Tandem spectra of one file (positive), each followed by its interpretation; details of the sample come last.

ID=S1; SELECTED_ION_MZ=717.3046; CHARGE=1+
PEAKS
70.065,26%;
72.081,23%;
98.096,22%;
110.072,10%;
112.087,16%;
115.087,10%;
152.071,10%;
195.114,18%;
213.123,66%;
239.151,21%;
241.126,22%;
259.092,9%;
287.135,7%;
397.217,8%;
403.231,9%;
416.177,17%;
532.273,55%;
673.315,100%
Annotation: Precursor loses CO2 to 673.315. By mass alone: 152.071 C8H10NO2+, 115.087 C5H11N2O+, 112.087 C5H10N3+, 110.072 C5H8N3+, 98.096 C6H12N+, 72.081 C4H10N+, 70.065 C4H8N+. Commonly read as 70.065 (proline immonium), though other structures fit. tR 5.3 min. CE 32.

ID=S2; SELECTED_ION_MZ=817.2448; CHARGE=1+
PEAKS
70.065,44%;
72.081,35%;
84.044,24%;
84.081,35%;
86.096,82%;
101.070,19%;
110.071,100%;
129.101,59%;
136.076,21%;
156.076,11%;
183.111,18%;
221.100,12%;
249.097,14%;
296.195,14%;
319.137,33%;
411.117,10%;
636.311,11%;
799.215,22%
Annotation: By mass alone: 156.076 C6H10N3O2+, 136.076 C8H10NO+, 110.071 C5H8N3+, 86.096 C5H12N+, 84.081 C5H10N+, 72.081 C4H10N+, 70.065 C4H8N+. Commonly read as 136.076 (tyrosine immonium), 110.071 (histidine immonium), 86.096 (leucine or isoleucine immonium), though other structures fit. tR 5.3 min. CE 32.

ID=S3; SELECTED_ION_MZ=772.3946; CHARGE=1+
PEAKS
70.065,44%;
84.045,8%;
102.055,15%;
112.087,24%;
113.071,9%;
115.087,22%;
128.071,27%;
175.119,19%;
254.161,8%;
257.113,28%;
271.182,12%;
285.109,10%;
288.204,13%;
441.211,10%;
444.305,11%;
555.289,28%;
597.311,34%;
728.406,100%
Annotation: Precursor loses CO2 to 728.406. By mass alone: 128.071 C6H10NO2+, 115.087 C5H11N2O+, 113.071 C5H9N2O+, 112.087 C5H10N3+, 102.055 C4H8NO2+, 84.045 C4H6NO+, 70.065 C4H8N+. Commonly read as 70.065 (proline immonium), though other structures fit. tR 5.3 min. CE 32.

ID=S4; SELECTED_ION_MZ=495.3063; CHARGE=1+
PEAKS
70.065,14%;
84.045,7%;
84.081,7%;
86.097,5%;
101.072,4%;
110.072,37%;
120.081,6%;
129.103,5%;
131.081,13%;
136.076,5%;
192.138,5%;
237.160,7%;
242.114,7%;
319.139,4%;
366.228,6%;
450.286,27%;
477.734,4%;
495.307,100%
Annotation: Precursor loses CH3NO to 450.286. By mass alone: 136.076 C8H10NO+, 131.081 C5H11N2O2+, 129.103 C6H13N2O+, 120.081 C8H10N+, 110.072 C5H8N3+, 86.097 C5H12N+, 84.081 C5H10N+, 84.045 C4H6NO+, 70.065 C4H8N+. Commonly read as 120.081 (phenylalanine immonium), 110.072 (histidine immonium), 84.081 (lysine or pipecolate immonium), though other structures fit. The spectrum may be mixed. tR 5.3 min. CE 32.

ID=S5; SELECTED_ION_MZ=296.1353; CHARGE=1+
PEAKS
164.093,100% <C7H10N5+>;
296.135,38% <C12H18N5O4+ precursor>
Annotation: Ion formula C12H18N5O4+; adduct and structure open. A better scan would help confirm this. Confidence 0.90. tR 5.3 min. CE 32.
Chance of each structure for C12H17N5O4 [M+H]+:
N6,N6-Dimethyladenosine, CN(C)c1ncnc2c1ncn2C1OC(CO)C(O)C1O: 0.39
n6-ethyladenosine, CCNc1ncnc2c1ncn2C1OC(CO)C(O)C1O: 0.04
other: 0.57

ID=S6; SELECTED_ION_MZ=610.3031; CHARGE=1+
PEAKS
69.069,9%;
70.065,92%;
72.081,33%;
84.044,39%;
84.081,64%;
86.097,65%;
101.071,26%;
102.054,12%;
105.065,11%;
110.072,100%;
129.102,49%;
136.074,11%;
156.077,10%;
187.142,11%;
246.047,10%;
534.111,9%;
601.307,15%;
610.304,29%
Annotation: By mass alone: 156.077 C6H10N3O2+, 110.072 C5H8N3+, 102.054 C4H8NO2+, 101.071 C4H9N2O+, 86.097 C5H12N+, 84.081 C5H10N+, 84.044 C4H6NO+, 72.081 C4H10N+, 70.065 C4H8N+. Commonly read as 110.072 (histidine immonium), 86.097 (leucine or isoleucine immonium), 84.081 (lysine or pipecolate immonium), though other structures fit. tR 5.2 min. CE 32.

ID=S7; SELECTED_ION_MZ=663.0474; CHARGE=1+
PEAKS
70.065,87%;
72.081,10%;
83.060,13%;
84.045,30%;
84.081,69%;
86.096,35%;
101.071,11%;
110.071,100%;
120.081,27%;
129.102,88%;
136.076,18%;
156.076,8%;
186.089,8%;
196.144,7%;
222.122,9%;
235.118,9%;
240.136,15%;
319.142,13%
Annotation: By mass alone: 156.076 C6H10N3O2+, 136.076 C8H10NO+, 129.102 C6H13N2O+, 120.081 C8H10N+, 110.071 C5H8N3+, 101.071 C4H9N2O+, 86.096 C5H12N+, 84.081 C5H10N+, 84.045 C4H6NO+, 83.060 C4H7N2+, 72.081 C4H10N+, 70.065 C4H8N+. Commonly read as 136.076 (tyrosine immonium), 120.081 (phenylalanine immonium), 110.071 (histidine immonium), though other structures fit. tR 5.3 min. CE 32.

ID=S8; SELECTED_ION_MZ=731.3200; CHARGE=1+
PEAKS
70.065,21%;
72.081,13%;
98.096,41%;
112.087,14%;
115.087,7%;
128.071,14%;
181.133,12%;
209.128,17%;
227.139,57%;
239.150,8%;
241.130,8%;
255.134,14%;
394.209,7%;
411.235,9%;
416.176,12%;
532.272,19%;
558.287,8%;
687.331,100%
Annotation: Precursor loses CO2 to 687.331. By mass alone: 128.071 C6H10NO2+, 115.087 C5H11N2O+, 112.087 C5H10N3+, 98.096 C6H12N+, 72.081 C4H10N+, 70.065 C4H8N+. Commonly read as 70.065 (proline immonium), though other structures fit. Formula candidates: C28H51N4O18+ 0.35. tR 5.3 min. CE 32.

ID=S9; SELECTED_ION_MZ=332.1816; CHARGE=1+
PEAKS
55.054,6% <C4H7+>;
70.065,7% <C4H8N+>;
72.081,100% <C4H10N+>;
84.081,9% <C5H10N+>;
86.097,12% <C5H12N+>;
110.072,11% <C5H8N3+>;
118.086,19% <C5H12NO2+>;
169.098,18% <C8H13N2O2+>;
187.108,46% <C8H15N2O3+>;
188.127,5%;
189.132,10%;
215.102,58% <C9H15N2O4+>;
233.112,50%;
266.156,6%;
302.801,9%
Annotation: [M+H]+ of C14H25N3O6; a weak lead is Val-Asp-Val, CC(C)C(N)C(=O)NC(CC(=O)O)C(=O)NC(C(=O)O)C(C)C or something close to it. Confidence 0.61. tR 5.3 min. CE 32.
Chance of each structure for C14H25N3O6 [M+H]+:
Val-Asp-Val, CC(C)C(N)C(=O)NC(CC(=O)O)C(=O)NC(C(=O)O)C(C)C: 0.61
other: 0.39

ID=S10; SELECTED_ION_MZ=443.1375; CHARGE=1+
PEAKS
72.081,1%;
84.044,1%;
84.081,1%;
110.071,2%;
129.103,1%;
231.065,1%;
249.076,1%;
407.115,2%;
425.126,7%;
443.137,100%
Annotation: Precursor loses H2O to 425.126. By mass alone: 129.103 C6H13N2O+, 110.071 C5H8N3+, 84.081 C5H10N+, 84.044 C4H6NO+, 72.081 C4H10N+. Commonly read as 110.071 (histidine immonium), though other structures fit. tR 5.3 min. CE 32.

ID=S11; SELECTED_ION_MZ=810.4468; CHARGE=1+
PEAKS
72.081,42% <C4H10N+>;
84.045,44% <C4H6NO+>;
84.081,25% <C5H10N+>;
86.097,59% <C5H12N+>;
101.071,31% <C4H9N2O+>;
102.055,13% <C4H8NO2+>;
110.071,100% <C5H8N3+>;
129.102,31% <C6H13N2O+>;
130.050,15% <C5H8NO3+>;
136.076,14% <C8H10NO+>;
147.077,12% <C5H11N2O3+>;
185.165,34% <C10H21N2O+>;
201.124,33% <C9H17N2O3+>;
231.100,12% <C10H11N6O+>;
284.171,24% <C11H26NO7+>;
343.162,17%;
414.199,17%;
810.446,33% <C35H60N11O11+ precursor>
Annotation: Ion formula probably C35H60N11O11+. Confidence 0.77. The spectrum may be mixed. tR 5.3 min. CE 32.

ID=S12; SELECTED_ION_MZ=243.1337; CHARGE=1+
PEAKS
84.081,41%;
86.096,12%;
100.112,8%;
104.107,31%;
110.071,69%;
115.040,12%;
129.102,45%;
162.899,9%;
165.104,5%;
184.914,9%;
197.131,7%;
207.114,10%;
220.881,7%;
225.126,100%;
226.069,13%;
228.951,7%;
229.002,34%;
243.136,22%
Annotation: Ion formula C11H19N2O4+; adduct and structure open. A better scan would help confirm this. tR 5.3 min. CE 32.

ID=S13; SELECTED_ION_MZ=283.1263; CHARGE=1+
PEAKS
84.081,1%;
110.071,1%;
136.077,1%;
152.032,53% <C5H7NNaO3+>;
152.054,1%;
153.016,1%;
154.084,36% <C6H13NNaO2+>;
154.108,1%;
170.042,9% <C5H9NNaO4+>;
238.106,7%;
245.128,1%;
247.105,4%;
265.116,23% <C11H18N2NaO4+ (H2O lost)>;
266.099,4% <C11H17NNaO5+ (NH3 lost)>;
268.914,1%;
268.979,2%;
283.126,100% <C11H20N2NaO5+ precursor>
Annotation: [M+Na]+ of C11H20N2O5; a weak lead is gamma-Glutamylleucine, CC(C)CC(NC(=O)CCC(N)C(=O)O)C(=O)O or something close to it. Confidence 0.54. tR 5.3 min. CE 32.
Chance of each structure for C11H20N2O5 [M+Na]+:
gamma-Glutamylleucine, CC(C)CC(NC(=O)CCC(N)C(=O)O)C(=O)O: 0.15
gamma-Glu-Ile, CCC(C)C(NC(=O)CCC(N)C(=O)O)C(=O)O: 0.05
other: 0.80

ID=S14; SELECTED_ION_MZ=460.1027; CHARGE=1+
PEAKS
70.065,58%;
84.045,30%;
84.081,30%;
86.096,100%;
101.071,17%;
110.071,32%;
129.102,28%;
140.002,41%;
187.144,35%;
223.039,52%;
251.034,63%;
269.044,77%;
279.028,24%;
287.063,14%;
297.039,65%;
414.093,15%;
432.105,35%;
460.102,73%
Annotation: Formula candidates: C17H22N3O10S+ 0.69. The first would be C17H21N3O10S as [M+H]+. If C17H22N3O10S+: peaks explained: 140.002 C2H6NO4S+, 129.102 C6H13N2O+, 110.071 C5H8N3+, 101.071 C4H9N2O+, 86.096 C5H12N+, 84.081 C5H10N+, 84.045 C4H6NO+, 70.065 C4H8N+. The spectrum may be mixed. tR 5.3 min. CE 32.

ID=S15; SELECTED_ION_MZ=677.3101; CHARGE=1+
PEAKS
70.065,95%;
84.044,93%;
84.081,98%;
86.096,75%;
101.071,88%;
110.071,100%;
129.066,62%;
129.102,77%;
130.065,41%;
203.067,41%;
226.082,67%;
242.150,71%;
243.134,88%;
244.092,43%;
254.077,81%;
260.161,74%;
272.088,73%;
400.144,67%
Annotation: By mass alone: 130.065 C9H8N+, 129.066 C5H9N2O2+, 110.071 C5H8N3+, 101.071 C4H9N2O+, 86.096 C5H12N+, 84.081 C5H10N+, 84.044 C4H6NO+, 70.065 C4H8N+. Commonly read as 130.065 (indole methylene), 110.071 (histidine immonium), 86.096 (leucine or isoleucine immonium), though other structures fit. The spectrum may be mixed. tR 5.3 min. CE 32.

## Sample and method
Source: Homo sapiens
MS platform: Thermo Q Exactive HF-X Orbitrap
Study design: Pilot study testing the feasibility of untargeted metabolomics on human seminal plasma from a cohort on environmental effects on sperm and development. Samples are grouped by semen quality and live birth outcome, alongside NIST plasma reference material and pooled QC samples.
Birth outcome: Not-live birth
Material: seminal plasma
Clinical group: low semen quality
Sample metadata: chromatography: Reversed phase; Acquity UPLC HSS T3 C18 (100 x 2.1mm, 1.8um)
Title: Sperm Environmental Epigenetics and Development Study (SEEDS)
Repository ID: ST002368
